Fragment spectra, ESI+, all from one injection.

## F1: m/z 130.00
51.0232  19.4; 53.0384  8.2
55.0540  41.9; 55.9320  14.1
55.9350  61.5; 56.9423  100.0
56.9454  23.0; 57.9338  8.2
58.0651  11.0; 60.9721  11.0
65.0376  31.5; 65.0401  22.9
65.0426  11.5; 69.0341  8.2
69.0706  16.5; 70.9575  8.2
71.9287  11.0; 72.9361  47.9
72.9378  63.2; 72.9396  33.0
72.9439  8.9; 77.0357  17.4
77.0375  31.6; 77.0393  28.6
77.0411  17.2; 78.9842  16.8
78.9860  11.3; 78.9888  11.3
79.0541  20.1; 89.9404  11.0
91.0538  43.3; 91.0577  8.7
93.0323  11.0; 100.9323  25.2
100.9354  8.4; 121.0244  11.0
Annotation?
Likely inorganic or metal-containing ion. A better scan would help confirm this. Retention 2.2 min.

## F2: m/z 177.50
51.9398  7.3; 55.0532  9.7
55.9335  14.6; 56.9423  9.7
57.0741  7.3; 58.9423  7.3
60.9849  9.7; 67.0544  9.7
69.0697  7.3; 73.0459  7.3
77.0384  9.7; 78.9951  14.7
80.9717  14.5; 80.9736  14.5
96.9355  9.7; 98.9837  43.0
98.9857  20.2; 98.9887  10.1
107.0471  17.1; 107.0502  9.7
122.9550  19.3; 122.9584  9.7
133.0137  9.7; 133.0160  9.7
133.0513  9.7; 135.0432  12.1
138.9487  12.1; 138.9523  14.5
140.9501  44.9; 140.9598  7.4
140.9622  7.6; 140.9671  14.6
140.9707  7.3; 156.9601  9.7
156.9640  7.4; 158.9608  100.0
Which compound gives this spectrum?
Likely inorganic or metal-containing ion. A better scan would help confirm this. Retention 2.8 min.

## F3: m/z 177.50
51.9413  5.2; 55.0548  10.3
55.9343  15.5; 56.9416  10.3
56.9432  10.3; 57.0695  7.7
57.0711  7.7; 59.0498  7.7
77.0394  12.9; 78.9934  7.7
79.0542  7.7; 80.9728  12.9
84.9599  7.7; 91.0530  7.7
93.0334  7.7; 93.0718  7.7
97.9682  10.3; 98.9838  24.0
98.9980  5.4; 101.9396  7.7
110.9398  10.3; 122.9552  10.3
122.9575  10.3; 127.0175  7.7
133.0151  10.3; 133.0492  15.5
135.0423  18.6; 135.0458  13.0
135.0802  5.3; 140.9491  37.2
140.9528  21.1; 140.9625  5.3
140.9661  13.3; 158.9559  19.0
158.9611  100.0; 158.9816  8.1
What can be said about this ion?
Likely inorganic or metal-containing ion. A better scan would help confirm this. Retention 3.5 min.

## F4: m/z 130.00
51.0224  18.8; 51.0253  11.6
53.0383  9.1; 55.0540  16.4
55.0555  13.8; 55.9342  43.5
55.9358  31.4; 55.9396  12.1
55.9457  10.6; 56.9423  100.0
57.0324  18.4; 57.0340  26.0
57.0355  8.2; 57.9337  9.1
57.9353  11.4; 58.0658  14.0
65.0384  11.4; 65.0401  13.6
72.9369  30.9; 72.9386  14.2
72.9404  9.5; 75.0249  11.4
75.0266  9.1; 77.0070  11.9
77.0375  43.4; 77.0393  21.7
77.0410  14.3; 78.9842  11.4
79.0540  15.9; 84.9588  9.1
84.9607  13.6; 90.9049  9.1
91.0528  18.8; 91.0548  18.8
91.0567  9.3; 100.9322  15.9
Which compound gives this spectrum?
Formula: undetermined. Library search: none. Retention 3.8 min.

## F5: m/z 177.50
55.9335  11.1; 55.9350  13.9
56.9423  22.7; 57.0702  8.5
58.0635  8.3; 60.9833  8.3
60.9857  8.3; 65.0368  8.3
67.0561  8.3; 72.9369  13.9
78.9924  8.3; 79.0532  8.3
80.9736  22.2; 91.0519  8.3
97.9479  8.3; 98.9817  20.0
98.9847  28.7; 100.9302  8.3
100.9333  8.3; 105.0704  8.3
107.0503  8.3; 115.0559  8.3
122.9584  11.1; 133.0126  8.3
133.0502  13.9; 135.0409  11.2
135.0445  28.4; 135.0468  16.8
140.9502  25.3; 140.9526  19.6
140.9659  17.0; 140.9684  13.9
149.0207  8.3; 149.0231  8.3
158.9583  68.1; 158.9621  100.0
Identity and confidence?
Likely inorganic or metal-containing ion. A better scan would help confirm this. Retention 4.1 min.

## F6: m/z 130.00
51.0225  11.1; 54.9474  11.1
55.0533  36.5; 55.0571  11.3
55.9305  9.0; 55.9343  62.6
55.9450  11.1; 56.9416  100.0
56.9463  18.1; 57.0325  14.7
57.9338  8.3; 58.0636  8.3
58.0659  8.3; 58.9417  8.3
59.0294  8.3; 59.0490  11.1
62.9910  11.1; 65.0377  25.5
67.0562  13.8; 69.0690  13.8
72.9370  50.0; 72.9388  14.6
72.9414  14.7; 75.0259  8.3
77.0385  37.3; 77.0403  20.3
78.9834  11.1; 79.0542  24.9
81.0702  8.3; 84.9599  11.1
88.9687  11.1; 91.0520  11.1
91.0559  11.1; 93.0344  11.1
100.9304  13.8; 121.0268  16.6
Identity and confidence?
Formula: undetermined. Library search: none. Retention 4.6 min.

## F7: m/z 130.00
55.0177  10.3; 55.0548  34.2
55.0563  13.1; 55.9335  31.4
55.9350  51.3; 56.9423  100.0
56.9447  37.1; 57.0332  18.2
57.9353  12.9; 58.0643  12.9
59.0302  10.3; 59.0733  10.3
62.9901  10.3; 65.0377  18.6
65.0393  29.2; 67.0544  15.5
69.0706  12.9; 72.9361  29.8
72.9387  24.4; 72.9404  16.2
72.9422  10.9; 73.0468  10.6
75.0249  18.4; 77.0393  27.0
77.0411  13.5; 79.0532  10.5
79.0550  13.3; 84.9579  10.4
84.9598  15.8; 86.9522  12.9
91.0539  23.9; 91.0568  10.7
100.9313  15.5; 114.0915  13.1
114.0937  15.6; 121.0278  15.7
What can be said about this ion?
Formula: undetermined. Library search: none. Retention 5.9 min.

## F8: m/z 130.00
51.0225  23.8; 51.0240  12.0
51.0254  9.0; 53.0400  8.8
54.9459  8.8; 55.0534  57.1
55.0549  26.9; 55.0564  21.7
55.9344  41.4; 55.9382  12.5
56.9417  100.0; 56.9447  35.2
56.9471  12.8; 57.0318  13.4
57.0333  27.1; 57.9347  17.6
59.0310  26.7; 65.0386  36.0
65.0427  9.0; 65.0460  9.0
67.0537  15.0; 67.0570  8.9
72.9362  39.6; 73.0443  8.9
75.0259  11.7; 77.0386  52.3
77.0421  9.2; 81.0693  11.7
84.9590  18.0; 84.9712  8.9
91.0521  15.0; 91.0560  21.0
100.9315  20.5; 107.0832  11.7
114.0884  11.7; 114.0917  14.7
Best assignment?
Formula: undetermined. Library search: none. Retention 6.6 min.

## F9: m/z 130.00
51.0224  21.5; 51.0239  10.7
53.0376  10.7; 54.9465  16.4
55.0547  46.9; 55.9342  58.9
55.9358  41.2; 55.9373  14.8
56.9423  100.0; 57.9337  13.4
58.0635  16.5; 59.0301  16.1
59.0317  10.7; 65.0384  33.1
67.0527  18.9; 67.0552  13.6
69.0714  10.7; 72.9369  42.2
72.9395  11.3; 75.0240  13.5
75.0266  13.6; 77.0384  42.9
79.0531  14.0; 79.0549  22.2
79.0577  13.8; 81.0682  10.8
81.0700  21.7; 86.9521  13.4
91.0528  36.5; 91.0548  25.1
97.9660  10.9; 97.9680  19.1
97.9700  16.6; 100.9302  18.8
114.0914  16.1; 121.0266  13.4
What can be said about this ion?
Formula: undetermined. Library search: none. Retention 7.1 min.

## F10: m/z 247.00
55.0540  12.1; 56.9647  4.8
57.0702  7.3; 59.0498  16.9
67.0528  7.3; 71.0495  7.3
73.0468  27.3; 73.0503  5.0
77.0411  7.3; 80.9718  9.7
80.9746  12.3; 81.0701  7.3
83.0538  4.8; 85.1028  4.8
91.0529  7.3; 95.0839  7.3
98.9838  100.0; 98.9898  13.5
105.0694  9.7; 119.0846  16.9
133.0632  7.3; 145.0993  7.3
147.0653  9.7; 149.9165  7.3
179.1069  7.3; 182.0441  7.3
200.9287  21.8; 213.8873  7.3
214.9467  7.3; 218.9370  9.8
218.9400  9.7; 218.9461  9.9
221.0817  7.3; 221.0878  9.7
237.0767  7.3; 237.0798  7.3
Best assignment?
Small ions: 71.0495 C4H7O+, 55.0540 C4H7+. Formula: undetermined. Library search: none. Retention 9.0 min.

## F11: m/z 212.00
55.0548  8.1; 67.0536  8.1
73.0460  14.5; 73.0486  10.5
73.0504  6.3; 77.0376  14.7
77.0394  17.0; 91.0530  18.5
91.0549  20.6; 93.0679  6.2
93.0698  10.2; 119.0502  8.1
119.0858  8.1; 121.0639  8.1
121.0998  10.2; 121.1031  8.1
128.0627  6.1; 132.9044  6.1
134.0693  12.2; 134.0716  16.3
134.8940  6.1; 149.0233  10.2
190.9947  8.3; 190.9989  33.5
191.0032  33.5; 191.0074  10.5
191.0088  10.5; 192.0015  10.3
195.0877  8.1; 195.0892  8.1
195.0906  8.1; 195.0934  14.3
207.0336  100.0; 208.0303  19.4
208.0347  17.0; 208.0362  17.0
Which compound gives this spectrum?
Formula: undetermined. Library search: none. Retention 9.6 min.

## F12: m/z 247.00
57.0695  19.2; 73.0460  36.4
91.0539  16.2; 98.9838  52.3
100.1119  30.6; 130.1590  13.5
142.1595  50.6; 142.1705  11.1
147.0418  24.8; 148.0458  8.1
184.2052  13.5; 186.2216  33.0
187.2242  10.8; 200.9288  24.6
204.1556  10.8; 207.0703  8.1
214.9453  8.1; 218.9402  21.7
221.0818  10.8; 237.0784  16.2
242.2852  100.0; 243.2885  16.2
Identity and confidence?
Small ions: 91.0539 C7H7+. Formula: undetermined. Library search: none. Retention 9.7 min.

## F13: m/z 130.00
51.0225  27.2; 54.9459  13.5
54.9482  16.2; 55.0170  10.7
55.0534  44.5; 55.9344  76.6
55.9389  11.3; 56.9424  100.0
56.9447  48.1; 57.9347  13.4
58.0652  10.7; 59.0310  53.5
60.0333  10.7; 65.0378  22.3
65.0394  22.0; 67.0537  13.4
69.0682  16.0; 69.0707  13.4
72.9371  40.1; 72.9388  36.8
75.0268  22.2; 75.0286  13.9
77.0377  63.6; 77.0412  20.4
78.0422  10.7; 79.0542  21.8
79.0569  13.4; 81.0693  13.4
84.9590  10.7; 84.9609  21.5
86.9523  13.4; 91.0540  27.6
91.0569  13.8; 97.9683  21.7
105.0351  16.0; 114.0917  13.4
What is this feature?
Formula: undetermined. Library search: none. Retention 10.0 min.

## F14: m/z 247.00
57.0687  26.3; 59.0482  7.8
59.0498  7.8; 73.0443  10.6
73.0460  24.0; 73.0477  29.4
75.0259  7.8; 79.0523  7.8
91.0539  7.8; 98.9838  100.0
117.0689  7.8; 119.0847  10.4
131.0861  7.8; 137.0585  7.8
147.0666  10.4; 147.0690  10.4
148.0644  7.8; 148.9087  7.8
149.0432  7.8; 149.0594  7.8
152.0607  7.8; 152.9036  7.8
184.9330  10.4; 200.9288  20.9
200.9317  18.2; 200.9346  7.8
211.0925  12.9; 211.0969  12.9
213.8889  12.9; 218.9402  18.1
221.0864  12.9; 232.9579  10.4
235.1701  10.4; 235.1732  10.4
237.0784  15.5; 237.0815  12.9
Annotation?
Small ions: 91.0539 C7H7+. Formula: undetermined. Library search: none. Retention 10.3 min.

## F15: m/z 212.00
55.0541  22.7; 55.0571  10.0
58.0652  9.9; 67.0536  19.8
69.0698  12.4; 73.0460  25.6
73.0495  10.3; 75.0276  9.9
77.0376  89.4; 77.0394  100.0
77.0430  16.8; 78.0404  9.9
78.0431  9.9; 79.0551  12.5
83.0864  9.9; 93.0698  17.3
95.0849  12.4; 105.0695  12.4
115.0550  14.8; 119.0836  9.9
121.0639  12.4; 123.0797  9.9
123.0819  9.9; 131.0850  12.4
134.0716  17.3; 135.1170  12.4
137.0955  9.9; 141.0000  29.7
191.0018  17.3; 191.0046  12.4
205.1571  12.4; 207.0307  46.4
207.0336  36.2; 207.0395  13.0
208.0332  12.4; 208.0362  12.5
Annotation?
Formula: undetermined. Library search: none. Retention 10.5 min.

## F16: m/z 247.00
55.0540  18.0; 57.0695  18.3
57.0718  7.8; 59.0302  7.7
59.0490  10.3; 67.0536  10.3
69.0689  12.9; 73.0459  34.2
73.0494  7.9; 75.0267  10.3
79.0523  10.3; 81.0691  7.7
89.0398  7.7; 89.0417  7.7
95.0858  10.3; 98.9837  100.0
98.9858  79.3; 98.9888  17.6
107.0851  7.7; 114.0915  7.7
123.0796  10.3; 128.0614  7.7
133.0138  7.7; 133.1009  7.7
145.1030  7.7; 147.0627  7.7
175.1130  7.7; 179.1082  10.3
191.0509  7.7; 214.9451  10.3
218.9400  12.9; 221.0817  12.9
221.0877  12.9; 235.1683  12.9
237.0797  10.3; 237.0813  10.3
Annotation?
Small ions: 55.0540 C4H7+. Formula: undetermined. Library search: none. Retention 10.7 min.

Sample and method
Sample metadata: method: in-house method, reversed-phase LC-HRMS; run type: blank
